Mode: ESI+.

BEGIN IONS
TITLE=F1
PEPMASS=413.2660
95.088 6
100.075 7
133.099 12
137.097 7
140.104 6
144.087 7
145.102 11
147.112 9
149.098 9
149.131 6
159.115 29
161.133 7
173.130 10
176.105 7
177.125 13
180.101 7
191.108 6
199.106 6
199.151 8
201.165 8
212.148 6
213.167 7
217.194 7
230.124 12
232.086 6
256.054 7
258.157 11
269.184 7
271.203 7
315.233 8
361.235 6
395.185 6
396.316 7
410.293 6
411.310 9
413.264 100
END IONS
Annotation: Ion formula probably C24H38NaO4+. RT 418 s.

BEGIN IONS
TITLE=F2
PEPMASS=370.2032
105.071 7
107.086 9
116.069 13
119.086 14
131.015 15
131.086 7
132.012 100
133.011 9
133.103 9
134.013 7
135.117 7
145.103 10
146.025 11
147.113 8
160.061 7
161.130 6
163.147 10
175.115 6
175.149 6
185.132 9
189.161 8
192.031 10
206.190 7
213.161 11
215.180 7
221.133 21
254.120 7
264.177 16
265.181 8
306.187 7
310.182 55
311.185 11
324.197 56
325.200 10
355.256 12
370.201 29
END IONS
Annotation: Ion formula probably C19H32NO4S+. RT 420 s.
Fragment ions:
370.201 = C19H32NO4S+ precursor
310.182 = C17H28NO2S+
306.187 = C18H28NOS+
264.177 = C16H26NS+
254.120 = C13H20NO2S+
221.133 = C17H17+
215.180 = C16H23+
206.190 = C14H24N+
192.031 = C6H10NO4S+
185.132 = C14H17+
175.149 = C13H19+
175.115 = C9H19OS+
160.061 = C6H10NO4+
135.117 = C10H15+
133.011 = C8H5S+
132.012 = C4H6NO2S+
131.086 = C10H11+
131.015 = C5H7O2S+
119.086 = C9H11+
107.086 = C8H11+
105.071 = C8H9+

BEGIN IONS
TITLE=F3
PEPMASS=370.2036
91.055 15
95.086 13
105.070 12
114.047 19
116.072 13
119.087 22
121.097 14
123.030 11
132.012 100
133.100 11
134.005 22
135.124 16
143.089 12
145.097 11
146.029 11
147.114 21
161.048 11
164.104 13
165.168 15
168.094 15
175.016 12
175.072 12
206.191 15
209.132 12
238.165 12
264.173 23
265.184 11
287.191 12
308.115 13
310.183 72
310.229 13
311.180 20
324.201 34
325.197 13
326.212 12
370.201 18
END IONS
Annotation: Ion formula probably C19H32NO4S+. RT 421 s.
Fragment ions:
370.201 = C19H32NO4S+ precursor
324.201 = C18H30NO2S+
310.183 = C17H28NO2S+
265.184 = C13H29O3S+
264.173 = C19H22N+
209.132 = C16H17+
206.191 = C14H24N+
168.094 = C13H12+•
161.048 = C9H7NO2+•
143.089 = C8H15S+
134.005 = C7H4NS+
132.012 = C4H6NO2S+
114.047 = C9H6+•
105.070 = C8H9+
95.086 = C7H11+
91.055 = C7H7+

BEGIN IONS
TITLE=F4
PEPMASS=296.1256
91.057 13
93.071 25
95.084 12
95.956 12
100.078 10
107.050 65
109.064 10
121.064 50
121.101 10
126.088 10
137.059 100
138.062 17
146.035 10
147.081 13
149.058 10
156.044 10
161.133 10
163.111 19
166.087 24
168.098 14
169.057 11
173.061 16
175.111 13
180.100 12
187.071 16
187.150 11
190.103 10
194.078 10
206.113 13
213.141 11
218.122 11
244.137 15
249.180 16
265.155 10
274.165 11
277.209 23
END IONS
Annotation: [M+Na]+ of C16H19NO3; probably Piperlonguminine, CC(C)CNC(=O)C=CC=Cc1ccc2c(c1)OCO2 or a near isomer. Another ion of the same compound would help confirm this. RT 421 s.
Fragment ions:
194.078 = C8H13NNaO3+
180.100 = C8H15NNaO2+
175.111 = C12H15O+
166.087 = C9H12NO2+
163.111 = C11H15O+
161.133 = C12H17+
156.044 = C10H6NO+
149.058 = C7H10NaO2+
147.081 = C10H11O+
146.035 = C9H6O2+•
137.059 = C8H9O2+
126.088 = C5H13NNaO+
121.101 = C9H13+
121.064 = C8H9O+
109.064 = C7H9O+
107.050 = C7H7O+

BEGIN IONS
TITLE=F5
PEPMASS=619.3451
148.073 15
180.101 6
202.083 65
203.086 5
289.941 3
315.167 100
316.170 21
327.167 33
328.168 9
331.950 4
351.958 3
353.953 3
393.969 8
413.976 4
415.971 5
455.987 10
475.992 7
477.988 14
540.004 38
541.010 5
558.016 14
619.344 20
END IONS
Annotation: [M+Na]+ of C33H48N4O6, probably Stercobilinogen, CCC1C(=O)NC(Cc2[nH]c(Cc3[nH]c(CC4NC(=O)C(C)C4CC)c(C)c3CCC(=O)O)c(CCC(=O)O)c2C)C1C. RT 426 s.
Ranked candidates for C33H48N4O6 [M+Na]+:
Stercobilinogen, CCC1C(=O)NC(Cc2[nH]c(Cc3[nH]c(CC4NC(=O)C(C)C4CC)c(C)c3CCC(=O)O)c(CCC(=O)O)c2C)C1C 0.71
other 0.29
Fragment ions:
619.344 = C33H48N4NaO6+ precursor
202.083 = C10H13NNaO2+
180.101 = C10H14NO2+
148.073 = C7H11NNaO+

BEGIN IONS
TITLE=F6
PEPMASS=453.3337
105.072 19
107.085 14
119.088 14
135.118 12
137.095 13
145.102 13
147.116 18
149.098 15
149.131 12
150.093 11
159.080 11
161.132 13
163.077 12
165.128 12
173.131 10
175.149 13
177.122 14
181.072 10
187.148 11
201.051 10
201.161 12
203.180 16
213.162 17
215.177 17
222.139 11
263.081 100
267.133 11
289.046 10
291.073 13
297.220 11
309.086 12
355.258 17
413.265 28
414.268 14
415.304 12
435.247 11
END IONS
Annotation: Ion formula probably C30H45O3+. This scan alone may not settle the call. Some main peaks are unassigned, so the spectrum may be mixed. RT 428 s.

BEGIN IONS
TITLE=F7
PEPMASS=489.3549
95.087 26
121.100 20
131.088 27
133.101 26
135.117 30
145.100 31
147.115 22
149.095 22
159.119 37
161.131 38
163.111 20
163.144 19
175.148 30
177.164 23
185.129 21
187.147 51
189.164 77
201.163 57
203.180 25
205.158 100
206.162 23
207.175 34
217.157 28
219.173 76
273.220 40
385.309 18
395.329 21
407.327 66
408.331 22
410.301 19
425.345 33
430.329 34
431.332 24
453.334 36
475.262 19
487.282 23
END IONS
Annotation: [M+H]+ of C30H48O5; probably euscaphic acid, CC1CCC2(C(=O)O)CCC3(C)C(=CCC4C5(C)CC(O)C(O)C(C)(C)C5CCC43C)C2C1(C)O or a near isomer. RT 429 s.
Ranked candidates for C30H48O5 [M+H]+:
euscaphic acid, CC1CCC2(C(=O)O)CCC3(C)C(=CCC4C5(C)CC(O)C(O)C(C)(C)C5CCC43C)C2C1(C)O 0.35
arjunic acid, CC1(C)CCC2(C(=O)O)CCC3(C)C(=CCC4C5(C)CC(O)C(O)C(C)(C)C5CCC43C)C2C1O 0.07
CC(C(=O)O)C1(O)CCC2C3=CCC4C5(C)CC(O)C(O)C(C)(C)C5CCC4(C)C3(C)CCC21C 0.04
CC1(C)CCC2(C(=O)O)CCC3(C)C(=CCC4C5(C)CC(O)C(O)C(C)(C)C5CCC43C)C2(O)C1 0.04
other 0.50
Fragment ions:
453.334 = C30H45O3+
410.301 = C24H42O5+•
395.329 = C28H43O+
385.309 = C26H41O2+
273.220 = C19H29O+
217.157 = C15H21O+
207.175 = C14H23O+
205.158 = C14H21O+
203.180 = C15H23+
201.163 = C15H21+
189.164 = C14H21+
187.147 = C14H19+
177.164 = C13H21+
175.148 = C13H19+
163.111 = C11H15O+
145.100 = C11H13+
135.117 = C10H15+
133.101 = C10H13+

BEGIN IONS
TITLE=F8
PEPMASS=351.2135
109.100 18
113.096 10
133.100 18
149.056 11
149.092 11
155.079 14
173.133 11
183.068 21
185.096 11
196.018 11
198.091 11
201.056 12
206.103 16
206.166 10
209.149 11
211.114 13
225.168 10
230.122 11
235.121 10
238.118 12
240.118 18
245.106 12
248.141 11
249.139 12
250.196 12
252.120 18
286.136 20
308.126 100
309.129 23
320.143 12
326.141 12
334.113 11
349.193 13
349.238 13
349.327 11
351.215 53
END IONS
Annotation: Low-mass fragments fit 173.133 C13H17+, 149.092 C5H13N2O3+, 113.096 C7H13O+, 109.100 C8H13+. No formula scored well. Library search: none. RT 435 s.

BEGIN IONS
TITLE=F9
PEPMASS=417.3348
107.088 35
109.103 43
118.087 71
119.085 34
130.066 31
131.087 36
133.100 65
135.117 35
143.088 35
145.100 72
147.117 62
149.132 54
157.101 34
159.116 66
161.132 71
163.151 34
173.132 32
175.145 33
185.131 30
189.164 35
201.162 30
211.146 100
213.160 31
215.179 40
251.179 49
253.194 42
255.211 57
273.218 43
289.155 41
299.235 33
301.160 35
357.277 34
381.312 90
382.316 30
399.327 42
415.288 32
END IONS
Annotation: The ion is C27H45O3+. This scan alone may not settle the call. RT 436 s.

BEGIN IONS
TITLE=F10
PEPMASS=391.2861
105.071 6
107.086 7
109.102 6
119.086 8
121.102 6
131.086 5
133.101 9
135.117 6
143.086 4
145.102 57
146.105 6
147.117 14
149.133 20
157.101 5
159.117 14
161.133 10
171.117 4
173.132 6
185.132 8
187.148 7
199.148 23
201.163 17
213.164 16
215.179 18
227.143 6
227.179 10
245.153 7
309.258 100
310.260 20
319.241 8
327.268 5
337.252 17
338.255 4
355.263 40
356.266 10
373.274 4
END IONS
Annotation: Tentatively 12-Ketolithocholic acid, CC(CCC(=O)O)C1CCC2C3CCC4CC(O)CCC4(C)C3CC(=O)C12C (C24H38O4, [M+H]+). Class: Steroids and steroid derivatives. RT 446 s.
Ranked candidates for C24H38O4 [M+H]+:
12-Ketolithocholic acid, CC(CCC(=O)O)C1CCC2C3CCC4CC(O)CCC4(C)C3CC(=O)C12C 0.56
CC(CC(O)C(=O)O)C1CCC2C3CCC4CCCCC4(C)C3CC(=O)C12C 0.05
7beta-Hydroxy-12-oxo-5beta-cholan-24-oic Acid, CC(CCC(=O)O)C1CCC2C3C(O)CC4CCCCC4(C)C3CC(=O)C12C 0.04
other 0.35
Fragment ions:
373.274 = C24H37O3+
355.263 = C24H35O2+
337.252 = C24H33O+
327.268 = C23H35O+
319.241 = C24H31+
309.258 = C23H33+
245.153 = C16H21O2+
227.179 = C17H23+
215.179 = C16H23+
213.164 = C16H21+
201.163 = C15H21+
199.148 = C15H19+
187.148 = C14H19+
185.132 = C14H17+
173.132 = C13H17+
171.117 = C13H15+
161.133 = C12H17+
159.117 = C12H15+
157.101 = C12H13+
149.133 = C11H17+
147.117 = C11H15+
145.102 = C11H13+
143.086 = C11H11+
135.117 = C10H15+
133.101 = C10H13+
131.086 = C10H11+
121.102 = C9H13+
119.086 = C9H11+
109.102 = C8H13+
107.086 = C8H11+
105.071 = C8H9+

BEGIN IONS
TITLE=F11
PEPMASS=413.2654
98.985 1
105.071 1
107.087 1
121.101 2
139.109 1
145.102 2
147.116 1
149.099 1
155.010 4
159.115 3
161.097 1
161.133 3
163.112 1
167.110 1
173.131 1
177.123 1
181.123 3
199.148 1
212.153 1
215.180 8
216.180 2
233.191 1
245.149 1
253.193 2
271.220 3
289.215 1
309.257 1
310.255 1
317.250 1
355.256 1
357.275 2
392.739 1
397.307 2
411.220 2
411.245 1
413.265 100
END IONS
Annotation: Ion C24H38NaO4+, likely [M+Na]+ of C24H38O4; structure open. Class: Steroids and steroid derivatives. RT 448 s.
Ranked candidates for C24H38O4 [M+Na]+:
Apocholic acid, CC(CCC(=O)O)C1CCC2=C3CCC4CC(O)CCC4(C)C3CC(O)C21C 0.15
3alpha,12beta-Dihydroxy-5beta-chol-9(11)-en-24-oic Acid, CC(CCC(=O)O)C1CCC2C3CCC4CC(O)CCC4(C)C3=CC(O)C12C 0.07
3beta,12alpha-Dihydroxychol-5-en-24-oic Acid, CC(CCC(=O)O)C1CCC2C3CC=C4CC(O)CCC4(C)C3CC(O)C12C 0.04
other 0.74
Fragment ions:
413.265 = C24H38NaO4+ precursor
357.275 = C22H38NaO2+
309.257 = C23H33+
289.215 = C19H29O2+
215.180 = C16H23+
199.148 = C15H19+
181.123 = C11H17O2+
163.112 = C11H15O+
161.133 = C12H17+
161.097 = C11H13O+
147.116 = C11H15+
145.102 = C11H13+
139.109 = C7H16NaO+
121.101 = C9H13+
105.071 = C8H9+

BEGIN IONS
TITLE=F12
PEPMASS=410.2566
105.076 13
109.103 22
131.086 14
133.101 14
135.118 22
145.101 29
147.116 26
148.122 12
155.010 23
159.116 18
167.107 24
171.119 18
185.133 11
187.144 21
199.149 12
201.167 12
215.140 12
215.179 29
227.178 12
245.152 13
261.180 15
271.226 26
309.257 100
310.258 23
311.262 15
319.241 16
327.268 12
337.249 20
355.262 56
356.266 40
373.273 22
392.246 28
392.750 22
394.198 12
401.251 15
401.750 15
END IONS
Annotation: Losses from the precursor: H2O to 392.246. Low-mass fragments fit 159.116 C12H15+, 147.116 C11H15+, 145.101 C11H13+, 133.101 C10H13+, 131.086 C10H11+. No formula scored well. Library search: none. RT 448 s.

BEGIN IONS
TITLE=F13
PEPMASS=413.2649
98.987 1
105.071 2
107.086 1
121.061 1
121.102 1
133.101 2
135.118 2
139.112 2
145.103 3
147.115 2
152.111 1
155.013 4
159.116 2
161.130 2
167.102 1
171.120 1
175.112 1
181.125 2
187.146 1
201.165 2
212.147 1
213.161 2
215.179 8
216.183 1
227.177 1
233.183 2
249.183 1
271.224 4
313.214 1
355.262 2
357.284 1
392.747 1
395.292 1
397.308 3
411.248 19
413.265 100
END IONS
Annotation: Ion C24H38NaO4+, likely [M+Na]+ of C24H38O4; structure open. RT 449 s.

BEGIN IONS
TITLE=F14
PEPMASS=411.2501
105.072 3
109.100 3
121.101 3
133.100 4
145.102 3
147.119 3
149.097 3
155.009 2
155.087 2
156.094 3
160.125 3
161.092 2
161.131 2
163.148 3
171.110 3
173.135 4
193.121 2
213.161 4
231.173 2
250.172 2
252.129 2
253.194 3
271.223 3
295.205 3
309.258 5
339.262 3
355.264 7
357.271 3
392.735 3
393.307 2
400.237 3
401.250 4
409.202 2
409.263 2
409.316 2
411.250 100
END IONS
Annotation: Ion formula probably C24H36NaO4+. This scan alone may not settle the call. RT 452 s.

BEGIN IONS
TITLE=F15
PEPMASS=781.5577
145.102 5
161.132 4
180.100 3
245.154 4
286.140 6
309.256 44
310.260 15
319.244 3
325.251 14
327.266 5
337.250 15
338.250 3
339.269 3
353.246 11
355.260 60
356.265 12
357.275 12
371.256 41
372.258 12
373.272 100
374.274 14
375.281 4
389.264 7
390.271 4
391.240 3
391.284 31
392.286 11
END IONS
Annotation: The ion is C48H77O8+. RT 453 s.

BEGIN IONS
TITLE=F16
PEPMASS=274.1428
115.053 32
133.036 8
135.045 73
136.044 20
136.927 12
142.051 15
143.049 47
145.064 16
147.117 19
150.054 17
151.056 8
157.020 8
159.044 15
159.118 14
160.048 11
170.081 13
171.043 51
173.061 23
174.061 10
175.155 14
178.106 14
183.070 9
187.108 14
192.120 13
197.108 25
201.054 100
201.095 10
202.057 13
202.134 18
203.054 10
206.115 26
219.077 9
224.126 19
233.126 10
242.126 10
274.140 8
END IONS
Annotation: Tentatively Piperlonguminine, CC(C)CNC(=O)C=CC=Cc1ccc2c(c1)OCO2 (C16H19NO3, [M+H]+). RT 458 s.

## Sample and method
Species: Homo sapiens
MS platform: maXis
Method: aqueous extract, maXis
Material: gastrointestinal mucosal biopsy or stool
Title: Human dataset
